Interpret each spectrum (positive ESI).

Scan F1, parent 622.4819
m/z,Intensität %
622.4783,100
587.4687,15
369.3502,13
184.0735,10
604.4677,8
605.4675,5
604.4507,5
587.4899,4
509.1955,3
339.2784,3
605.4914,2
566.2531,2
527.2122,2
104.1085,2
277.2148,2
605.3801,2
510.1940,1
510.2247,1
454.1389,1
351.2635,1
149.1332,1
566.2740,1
A weak lead: PC O-25:0, C33H68NO7P, [M+H]+. This scan alone may not settle the call. (p = 0.68). It comes off at 337 s.
Peaks: 622.4783 = C33H69NO7P+ (precursor); 604.4677 = C33H67NO6P+ (H2O lost); 351.2635 = C18H40O4P+; 277.2148 = C18H29O2+; 184.0735 = C5H15NO4P+; 149.1332 = C11H17+

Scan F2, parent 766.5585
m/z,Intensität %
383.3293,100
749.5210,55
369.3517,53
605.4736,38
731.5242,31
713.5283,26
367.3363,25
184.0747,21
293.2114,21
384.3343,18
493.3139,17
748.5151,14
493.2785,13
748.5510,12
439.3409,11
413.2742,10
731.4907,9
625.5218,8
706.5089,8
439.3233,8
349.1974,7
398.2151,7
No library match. No confident formula. Precursor loses H2O to 748.5510, H2O + NH3 to 731.5242. It comes off at 333 s.

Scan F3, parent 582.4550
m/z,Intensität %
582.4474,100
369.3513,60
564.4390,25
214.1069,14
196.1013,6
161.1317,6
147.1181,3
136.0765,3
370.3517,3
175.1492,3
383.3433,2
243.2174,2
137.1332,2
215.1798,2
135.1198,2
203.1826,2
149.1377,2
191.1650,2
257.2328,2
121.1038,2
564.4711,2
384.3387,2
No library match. No confident formula. Small ions: 147.1181 C11H15+, 136.0765 C8H10NO+. It comes off at 335 s.

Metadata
Organism: Rattus norvegicus
Study design: Plasma metabolomics of high and low capacity running rats fed ad libitum or calorie restricted (40%) for one year. Animals were sampled fed or fasted. The aim is to link caloric restriction effects to intrinsic oxidative capacity.
This injection: method: reversed phase LC-QTOF; treatment: ad libitum feeding; time: 52 weeks of diet; genotype: low capacity runner; feeding state: Fast; material: plasma
Dataset: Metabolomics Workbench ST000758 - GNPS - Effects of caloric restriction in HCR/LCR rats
